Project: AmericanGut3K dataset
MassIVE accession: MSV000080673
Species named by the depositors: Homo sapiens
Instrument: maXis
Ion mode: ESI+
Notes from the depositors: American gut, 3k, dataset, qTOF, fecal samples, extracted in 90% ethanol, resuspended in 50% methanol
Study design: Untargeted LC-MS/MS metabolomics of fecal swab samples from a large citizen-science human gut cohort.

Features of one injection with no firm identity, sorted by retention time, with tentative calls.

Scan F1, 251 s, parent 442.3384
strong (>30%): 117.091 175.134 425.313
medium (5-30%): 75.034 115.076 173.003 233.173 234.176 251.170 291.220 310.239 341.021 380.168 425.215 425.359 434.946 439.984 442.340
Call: Neutral losses: NH3 to 425.313. Main product ions: 425.313 C21H45O8+, 310.239 C18H32NO3+, 233.173 C12H25O4+, 117.091 C6H13O2+. Best ion formula, uncertain: C21H48NO8+. Estimated probability 0.58.

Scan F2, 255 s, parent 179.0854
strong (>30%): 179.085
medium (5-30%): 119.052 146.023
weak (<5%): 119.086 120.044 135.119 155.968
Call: Best ion formula, uncertain: C14H11+. This scan alone may not settle the call.

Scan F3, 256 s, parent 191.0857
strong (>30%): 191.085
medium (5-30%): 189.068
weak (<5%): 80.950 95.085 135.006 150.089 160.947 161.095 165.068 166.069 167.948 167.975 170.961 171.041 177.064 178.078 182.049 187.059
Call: Best ion formula, uncertain: C15H11+.

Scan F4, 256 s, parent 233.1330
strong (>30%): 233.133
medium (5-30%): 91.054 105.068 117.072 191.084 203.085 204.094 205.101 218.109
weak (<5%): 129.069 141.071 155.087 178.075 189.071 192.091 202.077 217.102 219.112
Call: Neutral losses: C2H4 to 205.101, C6H6 to 155.087. The ion is C18H17+. This scan alone may not settle the call. Estimated probability 0.98.

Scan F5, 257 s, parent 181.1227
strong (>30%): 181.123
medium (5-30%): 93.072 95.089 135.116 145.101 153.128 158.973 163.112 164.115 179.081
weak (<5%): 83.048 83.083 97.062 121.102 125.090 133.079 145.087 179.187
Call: Neutral losses: H2O to 163.112, CO to 153.128, 2 H2O to 145.101, CH2O2 to 135.116. Main product ions: 163.112 C11H15O+, 153.128 C10H17O+, 145.101 C11H13+, 135.116 C10H15+. Likely formula C11H16O2 ([M+H]+, ion C11H17O2+).

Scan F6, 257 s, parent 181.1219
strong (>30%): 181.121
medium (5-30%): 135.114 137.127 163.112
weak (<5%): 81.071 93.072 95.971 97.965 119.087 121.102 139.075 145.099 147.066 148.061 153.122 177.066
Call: Neutral losses: H2O to 163.112, C3H6 to 139.075. Fragment formulas: 163.112 C11H15O+, 139.075 C8H11O2+, 81.071 C6H9+. Likely formula C11H16O2 ([M+H]+, ion C11H17O2+).

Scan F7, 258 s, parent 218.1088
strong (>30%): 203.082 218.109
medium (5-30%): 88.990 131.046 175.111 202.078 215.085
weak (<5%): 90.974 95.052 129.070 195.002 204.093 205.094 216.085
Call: Reads as metal adduct ion. Estimated probability 0.51.

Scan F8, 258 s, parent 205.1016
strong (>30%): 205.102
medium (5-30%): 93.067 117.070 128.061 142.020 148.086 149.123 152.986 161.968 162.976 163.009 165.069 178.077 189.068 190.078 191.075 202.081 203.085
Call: Main product ions: 165.069 C13H9+, 117.070 C9H9+. Best ion formula, uncertain: C16H13+.

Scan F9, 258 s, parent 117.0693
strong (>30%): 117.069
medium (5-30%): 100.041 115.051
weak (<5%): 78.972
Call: Best ion formula, uncertain: C9H9+.

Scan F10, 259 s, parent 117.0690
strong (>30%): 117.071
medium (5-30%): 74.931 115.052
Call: Best ion formula, uncertain: C9H9+. This scan alone may not settle the call.

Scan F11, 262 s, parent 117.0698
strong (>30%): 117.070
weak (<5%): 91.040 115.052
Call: The ion is C9H9+. This scan alone may not settle the call.

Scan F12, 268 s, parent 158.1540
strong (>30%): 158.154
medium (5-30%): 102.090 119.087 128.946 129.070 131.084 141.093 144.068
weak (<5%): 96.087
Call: Best ion formula, uncertain: C9H20NO+.

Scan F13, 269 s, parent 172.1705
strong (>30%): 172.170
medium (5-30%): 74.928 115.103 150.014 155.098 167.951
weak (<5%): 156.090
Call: Best ion formula, uncertain: C10H22NO+. This scan alone may not settle the call.

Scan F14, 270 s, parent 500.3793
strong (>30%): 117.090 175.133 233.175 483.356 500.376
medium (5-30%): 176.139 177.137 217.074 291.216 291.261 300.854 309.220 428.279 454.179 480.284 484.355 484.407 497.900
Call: Best ion formula, uncertain: C24H54NO9+. This scan alone may not settle the call. Estimated probability 0.73.

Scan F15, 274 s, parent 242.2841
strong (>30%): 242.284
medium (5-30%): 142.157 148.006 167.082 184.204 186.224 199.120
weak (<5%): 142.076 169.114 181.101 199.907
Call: The ion is C16H36N+.

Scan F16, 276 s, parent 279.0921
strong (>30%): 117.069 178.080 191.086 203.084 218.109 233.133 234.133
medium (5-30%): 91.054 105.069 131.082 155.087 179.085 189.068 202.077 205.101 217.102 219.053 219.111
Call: Best ion formula, uncertain: C18H16OP+. This scan alone may not settle the call.

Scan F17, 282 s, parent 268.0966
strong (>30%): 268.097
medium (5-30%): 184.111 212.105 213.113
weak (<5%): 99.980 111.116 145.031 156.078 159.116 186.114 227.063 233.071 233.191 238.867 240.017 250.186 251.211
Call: Best ion formula, uncertain: C16H14NO3+. This scan alone may not settle the call.

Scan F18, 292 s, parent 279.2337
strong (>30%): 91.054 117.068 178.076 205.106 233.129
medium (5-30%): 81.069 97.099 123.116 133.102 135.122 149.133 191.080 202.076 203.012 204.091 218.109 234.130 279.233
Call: Best ion formula, uncertain: C18H31O2+. This scan alone may not settle the call.

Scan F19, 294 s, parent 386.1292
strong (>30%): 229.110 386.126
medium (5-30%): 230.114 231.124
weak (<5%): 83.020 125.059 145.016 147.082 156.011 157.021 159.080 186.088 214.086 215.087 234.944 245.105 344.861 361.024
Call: Likely formula C18H19N5O3S ([M+H]+, ion C18H20N5O3S+). Estimated probability 0.80.
Ranked candidates for C18H19N5O3S [M+H]+: COc1ccc(C)c(Nc2nccnc2NS(=O)(=O)c2cccc(N)c2)c1: 20%; Nc1ccc(S(=O)(=O)Nc2nc3ccccc3nc2N2CCOCC2)cc1: 5%; other: 75%

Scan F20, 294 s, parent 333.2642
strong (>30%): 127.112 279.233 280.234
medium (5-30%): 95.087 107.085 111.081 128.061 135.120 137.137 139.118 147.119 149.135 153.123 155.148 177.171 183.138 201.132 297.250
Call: Neutral losses: 3 H2O to 279.233. The ion is C18H37O5+. This scan alone may not settle the call. Estimated probability 0.96.
Ranked candidates for C18H36O5 [M+H]+: Isophloionolic acid, O=C(O)CCCCCCCC(O)C(O)CCCCCCCCO: 13%; 9,10,13-trihydroxystearic acid, CCCCCC(O)CCC(O)C(O)CCCCCCCC(=O)O: 4%; 9,10,12-trihydroxyoctadecanoic acid, CCCCCCC(O)CC(O)C(O)CCCCCCCC(=O)O: 3%; other: 80%

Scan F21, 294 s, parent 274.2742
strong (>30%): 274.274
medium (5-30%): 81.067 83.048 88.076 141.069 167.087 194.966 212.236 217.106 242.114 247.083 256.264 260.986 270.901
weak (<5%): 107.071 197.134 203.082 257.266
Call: Neutral losses: H2O to 256.264. Peaks explained: 256.264 C16H34NO+, 212.236 C14H30N+, 88.076 C4H10NO+. The ion is C16H36NO2+.

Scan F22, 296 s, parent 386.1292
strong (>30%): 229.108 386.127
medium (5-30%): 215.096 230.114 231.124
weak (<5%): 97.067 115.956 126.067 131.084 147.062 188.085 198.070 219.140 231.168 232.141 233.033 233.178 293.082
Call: Likely formula C18H19N5O3S ([M+H]+, ion C18H20N5O3S+). This scan alone may not settle the call. Estimated probability 0.90.

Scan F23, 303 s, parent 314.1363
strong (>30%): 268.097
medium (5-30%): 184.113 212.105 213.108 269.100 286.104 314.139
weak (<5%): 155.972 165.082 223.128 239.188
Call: Neutral losses: C2H4 to 286.104. [M+H]+ of C18H19NO4; best candidate, uncertain: Coumarin 314, CCOC(=O)c1cc2cc3c4c(c2oc1=O)CCCN4CCC3. This scan alone may not settle the call. Estimated probability 0.59.
Ranked candidates for C18H19NO4 [M+H]+: Coumarin 314, CCOC(=O)c1cc2cc3c4c(c2oc1=O)CCCN4CCC3: 59%; other: 41%

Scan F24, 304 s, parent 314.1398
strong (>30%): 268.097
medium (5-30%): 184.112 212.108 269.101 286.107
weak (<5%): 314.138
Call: Neutral losses: C2H6O to 268.097. Fragment formulas: 286.107 C16H16NO4+, 268.097 C16H14NO3+, 184.112 C13H14N+. Likely Coumarin 314, CCOC(=O)c1cc2cc3c4c(c2oc1=O)CCCN4CCC3 (C18H19NO4, [M+H]+). Estimated probability 0.89.
Ranked candidates for C18H19NO4 [M+H]+: Coumarin 314, CCOC(=O)c1cc2cc3c4c(c2oc1=O)CCCN4CCC3: 89%; other: 11%

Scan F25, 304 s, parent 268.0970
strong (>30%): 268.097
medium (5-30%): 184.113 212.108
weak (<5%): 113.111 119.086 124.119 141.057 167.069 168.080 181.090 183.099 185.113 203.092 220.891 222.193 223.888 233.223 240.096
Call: Fragments: 212.108 C14H14NO+, 184.113 C13H14N+, 168.080 C12H10N+. Best ion formula, uncertain: C16H14NO3+. Possibly formed in the source. Estimated probability 0.89.
